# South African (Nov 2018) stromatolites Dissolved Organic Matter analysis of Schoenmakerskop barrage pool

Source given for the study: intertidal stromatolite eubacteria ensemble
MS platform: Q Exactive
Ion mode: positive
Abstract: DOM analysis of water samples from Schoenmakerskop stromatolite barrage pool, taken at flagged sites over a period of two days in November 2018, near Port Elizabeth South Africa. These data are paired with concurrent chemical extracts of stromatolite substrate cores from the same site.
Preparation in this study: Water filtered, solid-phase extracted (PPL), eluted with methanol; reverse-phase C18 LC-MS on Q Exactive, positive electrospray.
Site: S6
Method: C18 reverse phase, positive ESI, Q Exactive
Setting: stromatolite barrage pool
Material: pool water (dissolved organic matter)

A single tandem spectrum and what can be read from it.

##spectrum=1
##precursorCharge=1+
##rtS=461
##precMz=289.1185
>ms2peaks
(83.0856, 158) = C6H11+
(95.0855, 143) = C7H11+
(99.0441, 329) = C5H7O2+
(107.0855, 214) = C8H11+
(109.0648, 207) = C7H9O+
(109.1012, 144) = C8H13+
(119.0856, 165) = C9H11+
(135.0803, 251) = C9H11O+
(137.0960, 153) = C9H13O+
(145.1012, 168) = C11H13+
(171.1167, 147) = C13H15+
(173.0961, 377) = C12H13O+
(187.1116, 204) = C13H15O+
(189.1273, 562) = C13H17O+ loss of C2N2O3
(213.1271, 190)
(229.1586, 171)
(231.1380, 1000)
(243.1381, 143)
(247.1693, 213)
(271.1046, 191)
(271.1696, 300)
(289.1168, 689) = precursor
//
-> Ion C15H17N2O4+, likely [M+H]+ of C15H16N2O4; structure open. This scan alone may not settle the call.
Candidates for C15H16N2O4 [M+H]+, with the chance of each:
  Apaziquone, Cn1c(C=CCO)c(CO)c2c1C(=O)C=C(N1CC1)C2=O (0.28)
  not listed (0.72)
